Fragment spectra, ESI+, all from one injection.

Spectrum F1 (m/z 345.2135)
301.122 (7), 273.030 (16), 255.016 (6), 237.005 (4), 201.125 (8, C9H17N2O3+ loss of C6H12N2O2), 200.138 (30), 189.123 (26), 183.113 (12, C9H15N2O2+ loss of C6H14N2O3), 163.041 (10, C9H7O3+ loss of C6H22N4O2), 157.099 (12), 155.118 (23, C8H15N2O+ loss of C7H14N2O4), 141.103 (12, C7H13N2O+), 130.104 (5), 129.103 (100, C6H13N2O+), 116.071 (16, C5H10NO2+), 87.057 (5), 86.098 (70), 72.081 (10, C4H10N+)
Annotation: Ion C15H29N4O5+, likely [M+H]+ of C15H28N4O5; structure open. A better scan would help confirm this. Confidence 0.90. Eluted at 2.1 min.

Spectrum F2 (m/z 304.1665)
287.139 (4), 189.076 (4), 188.071 (28, C11H10NO2+ loss of C5H12N2O), 170.061 (16, C11H8NO+ loss of C5H14N2O2), 160.095 (10), 159.092 (100, C10H11N2+ loss of C6H11NO3), 146.060 (11, C9H8NO+ loss of C7H14N2O2), 145.082 (3), 144.081 (26, C10H10N+ loss of C6H12N2O3), 142.066 (11, C10H8N+ loss of C6H14N2O3), 133.085 (5), 132.081 (40, C9H10N+ loss of C7H12N2O3), 130.065 (14, C9H8N+ loss of C7H14N2O3), 117.058 (4), 116.072 (4), 72.082 (4)
Annotation: [M+H]+ of C16H21N3O3; probably tryptophylvaline, CC(C)C(NC(=O)C(N)Cc1c[nH]c2ccccc12)C(=O)O or a near isomer. Likely class: Carboxylic acids and derivatives. Confidence 0.72. Eluted at 2.6 min.
Possible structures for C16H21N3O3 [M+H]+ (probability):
- tryptophylvaline, CC(C)C(NC(=O)C(N)Cc1c[nH]c2ccccc12)C(=O)O 72%
- not listed 28%

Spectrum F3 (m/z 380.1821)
265.118 (4, C13H17N2O4+ loss of C5H9NO2), 237.124 (18, C12H17N2O3+ loss of C6H9NO3), 217.118 (10, C9H17N2O4+ loss of C9H9NO2), 202.088 (9, C12H12NO2+ loss of C6H14N2O4), 199.110 (4), 193.104 (7), 192.103 (39, C11H14NO2+ loss of C7H12N2O4), 175.087 (4), 142.087 (4), 137.080 (11), 136.076 (100, C8H10NO+), 122.062 (4), 120.083 (7), 119.050 (4, C8H7O+), 116.070 (40, C5H10NO2+), 74.062 (4), 70.067 (4)
Annotation: [M+H]+ of C18H25N3O6; a weak lead is Tyr-Thr-Pro, CC(O)C(NC(=O)C(N)Cc1ccc(O)cc1)C(=O)N1CCCC1C(=O)O or something close to it. Likely class: Carboxylic acids and derivatives. Confidence 0.63. Eluted at 0.8 min.
Possible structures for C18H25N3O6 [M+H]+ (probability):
- Tyr-Thr-Pro, CC(O)C(NC(=O)C(N)Cc1ccc(O)cc1)C(=O)N1CCCC1C(=O)O 63%
- Thr-Tyr-Pro, CC(O)C(N)C(=O)NC(Cc1ccc(O)cc1)C(=O)N1CCCC1C(=O)O 4%
- not listed 33%

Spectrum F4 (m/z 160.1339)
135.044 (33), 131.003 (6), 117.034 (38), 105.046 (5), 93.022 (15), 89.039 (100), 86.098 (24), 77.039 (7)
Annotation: Best ion formula, uncertain: C8H18NO2+. Much of the strong signal is not assigned to this ion. Eluted at 2.3 min.

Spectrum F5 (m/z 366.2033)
277.056 (10), 233.168 (15), 221.033 (21, C10H7NO5+•), 219.138 (4), 203.023 (6), 185.013 (6), 164.985 (4), 163.039 (8, C9H7O3+), 159.086 (3), 149.012 (3), 121.085 (7), 120.081 (100, C8H10N+), 110.073 (3), 86.098 (24, C5H12N+)
Annotation: Ion C18H28N3O5+, likely [M+H]+ of C18H27N3O5; structure open. Likely class: Polypeptides. Confidence 0.98. Eluted at 2.2 min.
Possible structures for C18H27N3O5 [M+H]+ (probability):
- Phe-Leu-Ser, CC(C)CC(NC(=O)C(N)Cc1ccccc1)C(=O)NC(CO)C(=O)O 7%
- Phe-Ile-Ser, CCC(C)C(NC(=O)C(N)Cc1ccccc1)C(=O)NC(CO)C(=O)O 5%
- not listed 88%

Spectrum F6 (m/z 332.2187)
220.137 (5), 219.135 (49, C9H19N2O4+ loss of C6H11NO), 201.123 (13, C9H17N2O3+ loss of C6H13NO2), 185.110 (5), 174.131 (8), 173.129 (83, C8H17N2O2+ loss of C7H13NO3), 170.097 (5, C12H12N+ loss of C3H18N2O5), 168.082 (6, C12H10N+ loss of C3H20N2O5), 158.097 (26, C11H12N+ loss of C4H18N2O5), 144.081 (5, C10H10N+ loss of C5H20N2O5), 143.073 (3), 132.103 (46, C6H14NO2+), 128.108 (7, C7H14NO+), 127.090 (3), 87.101 (4), 86.097 (100, C5H12N+)
Annotation: [M+H]+ of C15H29N3O5; a weak lead is Leu-Ser-Ile, CCC(C)C(NC(=O)C(CO)NC(=O)C(N)CC(C)C)C(=O)O or something close to it. Confidence 0.51. Eluted at 3.0 min.
Possible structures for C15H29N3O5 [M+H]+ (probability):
- Ile-Ser-Ile, CCC(C)C(N)C(=O)NC(CO)C(=O)NC(C(=O)O)C(C)CC 11%
- Leu-Ser-Leu, CC(C)CC(N)C(=O)NC(CO)C(=O)NC(CC(C)C)C(=O)O 6%
- Ile-Ser-Leu, CCC(C)C(N)C(=O)NC(CO)C(=O)NC(CC(C)C)C(=O)O 4%
- Leu-Ser-Ile, CCC(C)C(NC(=O)C(CO)NC(=O)C(N)CC(C)C)C(=O)O 4%
- not listed 75%

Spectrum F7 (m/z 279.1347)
242.140 (3), 234.113 (4, C13H16NO3+ loss of CH3NO), 215.143 (6), 214.143 (10), 164.984 (14), 149.011 (3), 137.079 (10), 136.076 (100, C8H10NO+ loss of C6H9NO3), 119.049 (27, C8H7O+ loss of C6H12N2O3), 116.071 (20, C5H10NO2+ loss of C9H9NO2), 91.056 (16), 70.068 (5)
Annotation: [M+H]+ of C14H18N2O4; probably tyrosyl-proline, NC(Cc1ccc(O)cc1)C(=O)N1CCCC1C(=O)O or a near isomer. Likely class: Carboxylic acids and derivatives. A better scan would help confirm this. Confidence 0.89. Eluted at 0.7 min.
Possible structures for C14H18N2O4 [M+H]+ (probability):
- tyrosyl-proline, NC(Cc1ccc(O)cc1)C(=O)N1CCCC1C(=O)O 89%
- not listed 11%

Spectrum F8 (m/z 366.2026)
277.057 (5), 221.034 (10), 201.125 (5, C9H17N2O3+ loss of C9H11NO2), 174.134 (5), 173.129 (100, C8H17N2O2+ loss of C10H11NO3), 166.087 (5, C9H12NO2+), 159.091 (6), 144.079 (3), 136.077 (8, C8H10NO+), 129.104 (11), 128.108 (24, C7H14NO+), 120.081 (18, C8H10N+), 110.098 (6), 101.072 (10, C4H9N2O+), 74.061 (6, C3H8NO+), 72.084 (10)
Annotation: [M+H]+ of C18H27N3O5; a weak lead is Thr-Val-Phe, CC(C)C(NC(=O)C(N)C(C)O)C(=O)NC(Cc1ccccc1)C(=O)O or something close to it. Likely class: Polypeptides. Confidence 0.51. Eluted at 2.8 min.
Possible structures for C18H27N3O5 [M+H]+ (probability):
- Thr-Val-Phe, CC(C)C(NC(=O)C(N)C(C)O)C(=O)NC(Cc1ccccc1)C(=O)O 51%
- not listed 49%

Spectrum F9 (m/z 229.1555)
149.012 (3), 125.020 (3), 123.026 (3), 116.071 (31, C5H10NO2+ loss of C6H11NO), 115.094 (6), 114.092 (100, C6H12NO+ loss of C5H9NO2), 86.097 (17, C5H12N+ loss of C6H9NO3), 79.057 (3), 70.067 (11)
Annotation: Ion C11H21N2O3+, likely [M+H]+ of C11H20N2O3; structure open. Likely class: Carboxylic acids and derivatives. A better scan would help confirm this. Confidence 0.92. Eluted at 1.0 min.

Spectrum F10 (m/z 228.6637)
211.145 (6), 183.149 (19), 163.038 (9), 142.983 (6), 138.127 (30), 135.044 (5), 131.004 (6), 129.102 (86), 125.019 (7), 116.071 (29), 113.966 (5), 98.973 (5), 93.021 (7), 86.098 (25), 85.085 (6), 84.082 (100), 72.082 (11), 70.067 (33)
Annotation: No confident match or formula. Eluted at 2.1 min.

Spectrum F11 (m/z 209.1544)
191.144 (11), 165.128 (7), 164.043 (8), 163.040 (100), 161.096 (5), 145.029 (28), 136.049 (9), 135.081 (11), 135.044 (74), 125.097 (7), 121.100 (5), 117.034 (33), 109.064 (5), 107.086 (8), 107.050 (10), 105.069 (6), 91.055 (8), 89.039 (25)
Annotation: Ion C13H21O2+, likely [M+H]+ of C13H20O2; structure open. Much of the strong signal is not assigned to this ion. Eluted at 4.1 min.

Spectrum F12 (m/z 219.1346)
173.128 (9, C8H17N2O2+ loss of CH2O2), 167.024 (11), 158.064 (8), 149.013 (22), 132.103 (36, C6H14NO2+ loss of C3H5NO2), 131.004 (14), 130.068 (6), 116.988 (8), 110.072 (7), 87.098 (5), 86.097 (100, C5H12N+ loss of C4H7NO4), 84.082 (7), 60.048 (6)
Annotation: Ion C9H19N2O4+, likely [M+H]+ of C9H18N2O4; structure open. Likely class: Carboxylic acids and derivatives. A better scan would help confirm this. Confidence 0.92. Eluted at 0.6 min.

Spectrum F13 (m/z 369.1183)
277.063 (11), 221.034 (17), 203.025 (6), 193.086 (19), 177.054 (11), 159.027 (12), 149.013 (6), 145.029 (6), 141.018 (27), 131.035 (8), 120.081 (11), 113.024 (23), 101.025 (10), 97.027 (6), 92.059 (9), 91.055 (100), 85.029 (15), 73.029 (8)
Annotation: Precursor loses C6H8O6 to 193.086. Small ions: 120.081 C8H10N+, 113.024 C5H5O3+, 91.055 C7H7+, 85.029 C4H5O2+, 73.029 C3H5O2+. Often a marker: 91.055 (benzyl or tropylium); isomers are possible. Eluted at 2.9 min.

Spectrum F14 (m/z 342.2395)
229.156 (5, C11H21N2O3+ loss of C6H11NO), 227.180 (5), 200.187 (6), 199.181 (42, C11H23N2O+ loss of C6H9NO3), 149.052 (6), 149.010 (7), 148.049 (35), 147.045 (65, C9H7O2+ loss of C8H25N3O2), 144.100 (5), 120.054 (8), 119.048 (15, C6H5N3+•), 117.073 (10), 116.072 (100, C5H10NO2+), 110.073 (5), 87.100 (10), 86.097 (75, C5H12N+), 70.066 (7, C4H8N+)
Annotation: [M+H]+ of C17H31N3O4; a weak lead is Ile-Ile-Pro, CCC(C)C(N)C(=O)NC(C(=O)N1CCCC1C(=O)O)C(C)CC or something close to it. Confidence 0.51. Eluted at 2.9 min.
Possible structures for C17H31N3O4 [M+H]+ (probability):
- Ile-Ile-Pro, CCC(C)C(N)C(=O)NC(C(=O)N1CCCC1C(=O)O)C(C)CC 10%
- Ile-Leu-Pro, CCC(C)C(N)C(=O)NC(CC(C)C)C(=O)N1CCCC1C(=O)O 3%
- not listed 87%

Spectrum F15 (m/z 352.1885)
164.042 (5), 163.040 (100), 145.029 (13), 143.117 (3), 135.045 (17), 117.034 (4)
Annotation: Tentative formulas, best first: C17H26N3O5+, score 0.08. Eluted at 2.3 min.

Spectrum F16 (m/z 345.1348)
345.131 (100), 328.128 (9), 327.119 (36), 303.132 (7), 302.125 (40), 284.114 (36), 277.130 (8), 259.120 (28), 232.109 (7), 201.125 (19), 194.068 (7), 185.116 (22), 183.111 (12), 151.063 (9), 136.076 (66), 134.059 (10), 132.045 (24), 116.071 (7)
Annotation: Likely metal adduct ion. Confidence 0.54. Eluted at 1.0 min.

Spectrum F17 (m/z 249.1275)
201.124 (23, C9H17N2O3+ loss of CH4S), 166.086 (20, C9H12NO2+ loss of CH9NOS), 164.985 (9), 156.106 (22), 155.116 (12), 142.106 (9), 141.103 (60, C7H13N2O+ loss of C3H8O2S), 132.103 (25, C6H14NO2+ loss of C4H7NOS), 130.067 (10), 127.088 (13, C6H11N2O+ loss of C4H10O2S), 113.108 (45, C6H13N2+ loss of C4H8O3S), 110.024 (30, C5H4NO2+ loss of C5H17NOS), 104.054 (32), 98.026 (9), 88.041 (30), 86.097 (100, C5H12N+ loss of C5H9NO3S), 85.040 (9, C3H5N2O+ loss of C7H16O2S), 61.013 (20)
Annotation: Best ion formula, uncertain: C10H21N2O3S+. Likely class: Carboxylic acids and derivatives. Confidence 0.60. Eluted at 0.7 min.

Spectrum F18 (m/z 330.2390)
311.084 (20), 239.015 (13), 205.044 (13), 202.112 (19), 164.984 (16), 161.138 (15), 160.131 (37), 159.089 (16), 156.076 (13), 156.015 (23), 151.074 (15, C7H9N3O+•), 149.062 (13), 149.013 (21), 143.118 (100, C7H15N2O+ loss of C9H17NO3), 137.059 (15, C6H7N3O+•), 108.046 (23), 86.097 (93, C5H12N+)
Annotation: Best ion formula, uncertain: C16H32N3O4+. Confidence 0.74. Eluted at 3.9 min.
Possible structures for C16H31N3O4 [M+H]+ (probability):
- CCCCC(CN(O)C=O)C(=O)NC(C(=O)N(C)C)C(C)(C)C 10%
- not listed 90%

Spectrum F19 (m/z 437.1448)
304.052 (17), 303.051 (100, C15H11O7+ loss of C6H14O3), 275.086 (3), 230.107 (3), 201.125 (5), 120.082 (3), 116.070 (3), 107.050 (10, C7H7O+), 86.097 (3)
Annotation: [M+H]+ of C21H24O10; a weak lead is Phloridzin, O=C(CCc1ccc(O)cc1)c1c(O)cc(O)cc1OC1OC(CO)C(O)C(O)C1O or something close to it. A better scan would help confirm this. Confidence 0.54. Eluted at 3.5 min.
Possible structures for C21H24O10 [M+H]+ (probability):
- Phloridzin, O=C(CCc1ccc(O)cc1)c1c(O)cc(O)cc1OC1OC(CO)C(O)C(O)C1O 54%
- Trilobatin, O=C(CCc1ccc(O)cc1)c1c(O)cc(OC2OC(CO)C(O)C(O)C2O)cc1O 5%
- not listed 41%

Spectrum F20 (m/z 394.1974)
281.114 (10, C13H17N2O5+ loss of C6H11NO), 233.166 (11, C14H21N2O+ loss of C5H7NO5), 223.064 (10), 222.076 (5, C11H12NO4+ loss of C8H16N2O2), 187.148 (8), 180.070 (6), 136.076 (16, C8H10NO+), 123.046 (7), 121.084 (11), 120.082 (100, C8H10N+), 116.072 (5, C5H10NO2+), 86.097 (25, C5H12N+)
Annotation: Ion C19H28N3O6+, likely [M+H]+ of C19H27N3O6; structure open. Confidence 0.97. Eluted at 2.5 min.
Possible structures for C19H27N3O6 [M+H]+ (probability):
- Leu-Phe-Asp, CC(C)CC(N)C(=O)NC(Cc1ccccc1)C(=O)NC(CC(=O)O)C(=O)O 18%
- Ile-Phe-Asp, CCC(C)C(N)C(=O)NC(Cc1ccccc1)C(=O)NC(CC(=O)O)C(=O)O 5%
- not listed 77%

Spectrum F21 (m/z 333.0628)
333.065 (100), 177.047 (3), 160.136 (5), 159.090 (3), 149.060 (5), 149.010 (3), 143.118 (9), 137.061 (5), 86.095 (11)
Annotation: Ion formula C12H14N4NaO4S+; adduct and structure open. This ion alone may not settle the call. Eluted at 3.9 min.

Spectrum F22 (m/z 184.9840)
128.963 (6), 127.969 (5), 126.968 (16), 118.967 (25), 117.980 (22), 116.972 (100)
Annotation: Likely inorganic or metal-containing ion. Confidence 0.80. Eluted at 12.1 min.

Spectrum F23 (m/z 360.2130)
247.129 (12, C10H19N2O5+ loss of C6H11NO), 218.137 (5), 215.052 (6), 200.128 (43, C10H18NO3+ loss of C6H12N2O3), 199.181 (41, C11H23N2O+ loss of C5H7NO5), 182.117 (6), 169.028 (5), 147.045 (20, C9H7O2+), 86.097 (100, C5H12N+), 84.045 (5, C4H6NO+)
Annotation: Ion C16H30N3O6+, likely [M+H]+ of C16H29N3O6; structure open. Confidence 0.95. Eluted at 1.5 min.
Possible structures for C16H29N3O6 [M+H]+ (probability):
- Leu-Leu-Asp, CC(C)CC(N)C(=O)NC(CC(C)C)C(=O)NC(CC(=O)O)C(=O)O 16%
- not listed 84%

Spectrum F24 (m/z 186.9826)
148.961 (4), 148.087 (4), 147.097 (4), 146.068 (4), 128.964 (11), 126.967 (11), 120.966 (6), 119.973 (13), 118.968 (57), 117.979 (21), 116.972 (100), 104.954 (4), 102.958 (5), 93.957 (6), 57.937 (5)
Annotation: Likely inorganic or metal-containing ion. Confidence 0.80. Eluted at 11.6 min.

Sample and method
Organism: Malus domestica
MS platform: maXis
Sample metadata: material: apple cider; strain: Ribston Pippin
Tags: apple cider
MassIVE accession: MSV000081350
